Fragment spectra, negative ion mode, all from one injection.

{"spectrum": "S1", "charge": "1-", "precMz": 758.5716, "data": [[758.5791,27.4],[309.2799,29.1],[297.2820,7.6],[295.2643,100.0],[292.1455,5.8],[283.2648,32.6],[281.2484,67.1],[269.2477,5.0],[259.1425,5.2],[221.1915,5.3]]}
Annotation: Fragment formulas: 295.2643 C19H35O2-, 281.2484 C18H33O2-. Likely formula C42H82NO8P ([M-H]-, ion C42H81NO8P-). Class: Glycerophospholipids. It comes off at 683 s. Collision energy 25.

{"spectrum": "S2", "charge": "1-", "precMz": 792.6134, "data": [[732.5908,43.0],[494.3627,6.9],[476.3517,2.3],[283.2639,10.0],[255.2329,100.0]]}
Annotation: Fragments: 732.5908 C41H83NO7P-, 494.3627 C25H53NO6P-, 283.2639 C18H35O2-, 255.2329 C16H31O2-. A weak lead: PC O-34:0, C42H86NO7P, [M+HCOO]-. It comes off at 684 s. Collision energy 25.

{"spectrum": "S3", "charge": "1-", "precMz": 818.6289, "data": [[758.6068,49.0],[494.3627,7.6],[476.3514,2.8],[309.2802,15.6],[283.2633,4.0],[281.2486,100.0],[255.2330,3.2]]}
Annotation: A weak lead: PC O-36:1, C44H88NO7P, [M+HCOO]-. It comes off at 684 s. Collision energy 25.

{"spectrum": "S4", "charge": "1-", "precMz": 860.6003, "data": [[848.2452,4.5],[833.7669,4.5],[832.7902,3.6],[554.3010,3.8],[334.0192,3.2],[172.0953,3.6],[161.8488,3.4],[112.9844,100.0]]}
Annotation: Ion formula C44H88NNaO11P-; adduct and structure open. Another ion of the same compound would help confirm this. It comes off at 684 s. Collision energy 25.

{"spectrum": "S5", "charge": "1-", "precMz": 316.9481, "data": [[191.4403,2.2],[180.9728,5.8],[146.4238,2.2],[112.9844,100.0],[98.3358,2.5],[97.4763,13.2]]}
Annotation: Likely salt cluster ion: C5HO6F6Na2-. It comes off at 686 s. Collision energy 25.

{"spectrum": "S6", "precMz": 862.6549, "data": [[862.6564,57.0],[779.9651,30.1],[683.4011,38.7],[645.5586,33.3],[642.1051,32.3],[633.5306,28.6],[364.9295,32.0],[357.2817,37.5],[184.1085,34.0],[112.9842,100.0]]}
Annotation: Ion formula probably C47H93NO10P-. A better scan would help confirm this. Much of the strong signal is not assigned to this ion. It comes off at 686 s. Collision energy 25.

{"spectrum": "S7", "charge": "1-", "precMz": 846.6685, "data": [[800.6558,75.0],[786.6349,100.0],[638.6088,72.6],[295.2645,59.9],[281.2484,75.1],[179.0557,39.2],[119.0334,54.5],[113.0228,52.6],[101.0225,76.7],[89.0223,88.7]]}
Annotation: Ion formula probably C47H92NO11-. A better scan would help confirm this. Much of the strong signal is not assigned to this ion. It comes off at 688 s. Collision energy 25.

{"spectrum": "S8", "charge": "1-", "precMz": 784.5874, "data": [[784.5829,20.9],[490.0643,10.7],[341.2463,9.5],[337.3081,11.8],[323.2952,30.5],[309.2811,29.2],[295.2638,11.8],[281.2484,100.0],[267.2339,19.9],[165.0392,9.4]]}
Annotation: Peaks explained: 341.2463 C16H38O5P-, 323.2952 C21H39O2-, 295.2638 C19H35O2-, 281.2484 C18H33O2-. Ion formula probably C44H83NO8P-. It comes off at 688 s. Collision energy 25.

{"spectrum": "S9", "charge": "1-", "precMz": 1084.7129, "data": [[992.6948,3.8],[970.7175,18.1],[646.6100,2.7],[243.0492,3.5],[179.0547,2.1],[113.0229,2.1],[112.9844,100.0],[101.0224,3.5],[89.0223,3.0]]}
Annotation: Ion formula C56H103NNaO17-; adduct and structure open. Another ion of the same compound would help confirm this. It comes off at 690 s. Collision energy 25.

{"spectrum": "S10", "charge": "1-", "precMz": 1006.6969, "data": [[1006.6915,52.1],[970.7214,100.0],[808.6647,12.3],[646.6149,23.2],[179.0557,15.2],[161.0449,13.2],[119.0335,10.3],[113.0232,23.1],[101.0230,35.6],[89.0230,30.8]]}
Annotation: Main product ions: 970.7214 C54H100NO13-, 646.6149 C42H80NO3-. Likely formula C54H101NO13 ([M+Cl]-, ion C54H101ClNO13-). It comes off at 690 s. Collision energy 25.

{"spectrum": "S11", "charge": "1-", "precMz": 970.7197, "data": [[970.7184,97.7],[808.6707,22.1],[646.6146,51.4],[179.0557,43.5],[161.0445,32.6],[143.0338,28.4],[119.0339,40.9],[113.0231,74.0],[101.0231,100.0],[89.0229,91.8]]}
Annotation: Peaks explained: 646.6146 C42H80NO3-, 179.0557 C6H11O6-, 161.0445 C6H9O5-. Ion formula C54H100NO13-; adduct and structure open. It comes off at 691 s. Collision energy 25.

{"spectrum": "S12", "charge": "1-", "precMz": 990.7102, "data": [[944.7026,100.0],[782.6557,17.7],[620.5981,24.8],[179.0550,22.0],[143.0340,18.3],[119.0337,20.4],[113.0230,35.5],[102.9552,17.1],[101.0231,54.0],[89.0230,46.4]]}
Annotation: Peaks explained: 944.7026 C52H98NO13-, 620.5981 C40H78NO3-, 143.0340 C6H7O4-. Ion formula C53H100NO15-; adduct and structure open. It comes off at 691 s. Collision energy 25.

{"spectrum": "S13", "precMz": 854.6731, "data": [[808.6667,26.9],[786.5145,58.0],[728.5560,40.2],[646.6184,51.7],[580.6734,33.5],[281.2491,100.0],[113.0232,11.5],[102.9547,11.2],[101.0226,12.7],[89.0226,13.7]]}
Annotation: Ion formula C49H92NO10-; adduct and structure open. It comes off at 691 s. Collision energy 25.

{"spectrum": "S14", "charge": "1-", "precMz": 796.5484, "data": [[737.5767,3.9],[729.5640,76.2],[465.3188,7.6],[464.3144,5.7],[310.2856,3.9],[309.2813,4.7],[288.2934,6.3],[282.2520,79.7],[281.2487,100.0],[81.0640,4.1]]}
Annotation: Ion formula C42H80NNaO9P-; adduct and structure open. Another ion of the same compound would help confirm this. It comes off at 692 s. Collision energy 25.

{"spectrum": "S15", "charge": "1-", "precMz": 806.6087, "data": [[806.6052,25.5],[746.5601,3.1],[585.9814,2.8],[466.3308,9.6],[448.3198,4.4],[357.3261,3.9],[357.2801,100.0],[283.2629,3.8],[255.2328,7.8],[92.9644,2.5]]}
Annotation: Fragments: 466.3308 C23H49NO6P-, 448.3198 C23H47NO5P-, 357.2801 C24H37O2-, 255.2328 C16H31O2-. Likely the lipid PE O-42:5 (C47H86NO7P, [M-H]-). It comes off at 692 s. Collision energy 25.

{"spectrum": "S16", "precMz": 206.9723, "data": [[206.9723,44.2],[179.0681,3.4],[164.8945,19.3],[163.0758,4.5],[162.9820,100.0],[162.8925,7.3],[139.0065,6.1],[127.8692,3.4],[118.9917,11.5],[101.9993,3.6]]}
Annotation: Likely inorganic or metal-containing ion. It comes off at 693 s. Collision energy 25.

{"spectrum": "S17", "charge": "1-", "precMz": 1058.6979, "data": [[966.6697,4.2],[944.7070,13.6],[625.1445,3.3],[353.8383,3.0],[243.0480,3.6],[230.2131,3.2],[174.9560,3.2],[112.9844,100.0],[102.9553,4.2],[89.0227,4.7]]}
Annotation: Ion formula probably C54H101NNaO17-. Another ion of the same compound would help confirm this. It comes off at 694 s. Collision energy 25.

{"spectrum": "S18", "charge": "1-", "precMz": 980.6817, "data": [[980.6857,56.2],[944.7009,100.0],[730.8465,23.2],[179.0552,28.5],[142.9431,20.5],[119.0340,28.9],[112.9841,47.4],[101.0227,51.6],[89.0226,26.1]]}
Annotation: Fragment formulas: 179.0552 C6H11O6-, 119.0340 C4H7O4-. Ion formula probably C52H99ClNO13-. It comes off at 694 s. Collision energy 25.

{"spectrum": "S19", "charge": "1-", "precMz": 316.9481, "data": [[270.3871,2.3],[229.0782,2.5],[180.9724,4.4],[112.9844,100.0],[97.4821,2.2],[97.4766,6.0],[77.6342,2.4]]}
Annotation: Likely inorganic or metal-containing ion. A better scan would help confirm this. It comes off at 694 s. Collision energy 25.

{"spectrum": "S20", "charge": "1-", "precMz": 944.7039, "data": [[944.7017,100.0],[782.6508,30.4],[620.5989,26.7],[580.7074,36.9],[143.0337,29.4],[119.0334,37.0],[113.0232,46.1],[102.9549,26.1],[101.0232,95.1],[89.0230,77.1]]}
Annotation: Fragment formulas: 782.6508 C46H88NO8-, 620.5989 C40H78NO3-. Ion formula C52H98NO13-; adduct and structure open. It comes off at 695 s. Collision energy 25.

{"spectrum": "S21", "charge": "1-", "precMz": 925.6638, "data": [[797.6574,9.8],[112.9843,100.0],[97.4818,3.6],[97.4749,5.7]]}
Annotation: Ion formula probably C49H95N2NaO10P-. Another ion of the same compound would help confirm this. It comes off at 695 s. Collision energy 25.

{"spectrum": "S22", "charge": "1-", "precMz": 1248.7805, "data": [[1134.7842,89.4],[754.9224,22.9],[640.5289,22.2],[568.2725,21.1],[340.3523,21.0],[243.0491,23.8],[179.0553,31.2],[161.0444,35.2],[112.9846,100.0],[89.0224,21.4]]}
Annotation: Ion formula probably C62H115NNaO22-. Another ion of the same compound would help confirm this. It comes off at 696 s. Collision energy 25.

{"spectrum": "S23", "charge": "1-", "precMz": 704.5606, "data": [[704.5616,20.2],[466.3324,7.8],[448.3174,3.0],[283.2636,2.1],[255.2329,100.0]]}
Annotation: Likely formula C39H80NO7P ([M-H]-, ion C39H79NO7P-). Class: Glycerophospholipids. It comes off at 698 s. Collision energy 25.

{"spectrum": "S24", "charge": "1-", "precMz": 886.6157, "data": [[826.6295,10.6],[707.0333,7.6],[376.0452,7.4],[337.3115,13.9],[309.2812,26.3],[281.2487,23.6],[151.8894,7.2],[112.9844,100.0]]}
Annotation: Ion formula probably C46H90NNaO11P-. Another ion of the same compound would help confirm this. It comes off at 699 s. Collision energy 25.

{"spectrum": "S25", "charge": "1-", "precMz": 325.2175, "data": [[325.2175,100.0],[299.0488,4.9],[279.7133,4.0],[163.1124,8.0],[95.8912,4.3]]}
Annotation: Ion formula probably C22H29O2-. It comes off at 701 s. Collision energy 25.

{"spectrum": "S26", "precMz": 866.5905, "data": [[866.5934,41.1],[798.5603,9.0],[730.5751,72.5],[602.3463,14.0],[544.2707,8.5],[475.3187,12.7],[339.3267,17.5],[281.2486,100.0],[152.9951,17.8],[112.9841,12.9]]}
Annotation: Likely the lipid PS 40:1 (C46H88NO10P, [M+Na-2H]-). Another ion of the same compound would help confirm this. The spectrum may be mixed. It comes off at 701 s. Collision energy 25.

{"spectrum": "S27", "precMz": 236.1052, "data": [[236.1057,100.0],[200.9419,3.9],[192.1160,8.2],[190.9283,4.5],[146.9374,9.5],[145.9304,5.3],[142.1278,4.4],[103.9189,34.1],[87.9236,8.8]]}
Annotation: Likely inorganic or metal-containing ion. The spectrum may be mixed. It comes off at 701 s. Collision energy 25.

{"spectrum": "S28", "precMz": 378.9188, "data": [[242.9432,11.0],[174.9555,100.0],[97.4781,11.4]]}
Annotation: Likely inorganic or metal-containing ion. It comes off at 701 s. Collision energy 25.

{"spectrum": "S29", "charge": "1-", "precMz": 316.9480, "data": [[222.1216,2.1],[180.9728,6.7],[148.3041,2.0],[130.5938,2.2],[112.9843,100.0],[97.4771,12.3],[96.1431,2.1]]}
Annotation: Likely inorganic or metal-containing ion. A better scan would help confirm this. It comes off at 702 s. Collision energy 25.

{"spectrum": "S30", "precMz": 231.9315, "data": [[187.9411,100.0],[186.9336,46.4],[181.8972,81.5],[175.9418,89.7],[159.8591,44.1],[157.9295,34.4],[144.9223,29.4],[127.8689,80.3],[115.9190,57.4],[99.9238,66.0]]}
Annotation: Likely inorganic or metal-containing ion. It comes off at 702 s. Collision energy 25.

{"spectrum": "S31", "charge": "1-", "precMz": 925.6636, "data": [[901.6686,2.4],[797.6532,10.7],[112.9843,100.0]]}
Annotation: Ion formula C49H95N2NaO10P-; adduct and structure open. Another ion of the same compound would help confirm this. It comes off at 703 s. Collision energy 25.

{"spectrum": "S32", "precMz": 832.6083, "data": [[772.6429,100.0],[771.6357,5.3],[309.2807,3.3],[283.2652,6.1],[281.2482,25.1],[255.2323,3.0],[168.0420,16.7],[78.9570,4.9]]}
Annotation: Ion formula probably C45H87NO10P-. Much of the strong signal is not assigned to this ion. The spectrum may be mixed. It comes off at 704 s. Collision energy 25.

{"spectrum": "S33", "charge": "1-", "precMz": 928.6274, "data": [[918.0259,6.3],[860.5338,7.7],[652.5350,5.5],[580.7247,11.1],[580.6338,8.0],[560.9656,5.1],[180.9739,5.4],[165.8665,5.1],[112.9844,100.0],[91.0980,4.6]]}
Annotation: Ion formula probably C48H92NNaO12P-. Another ion of the same compound would help confirm this. It comes off at 706 s. Collision energy 25.

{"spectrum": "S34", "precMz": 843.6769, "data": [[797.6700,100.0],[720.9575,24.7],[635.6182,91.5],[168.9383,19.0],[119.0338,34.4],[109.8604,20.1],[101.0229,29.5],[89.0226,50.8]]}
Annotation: Ion formula C48H92NO10-; adduct and structure open. The selected precursor is its M+1 isotope peak. It comes off at 707 s. Collision energy 25.

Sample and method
Sample origin: Homo sapiens
Mass spectrometer: Thermo Q Exactive Orbitrap
Study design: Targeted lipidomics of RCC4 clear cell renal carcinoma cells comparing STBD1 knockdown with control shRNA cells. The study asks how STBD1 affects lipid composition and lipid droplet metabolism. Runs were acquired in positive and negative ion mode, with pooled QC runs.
Medium: DMEM with 10% fetal bovine serum
Method: negative ion mode
Genotype: STBD1 knockdown (shSTBD1)
Strain: RCC4
Extract: methanol-chloroform lipid extraction
Material: renal cancer cells
Data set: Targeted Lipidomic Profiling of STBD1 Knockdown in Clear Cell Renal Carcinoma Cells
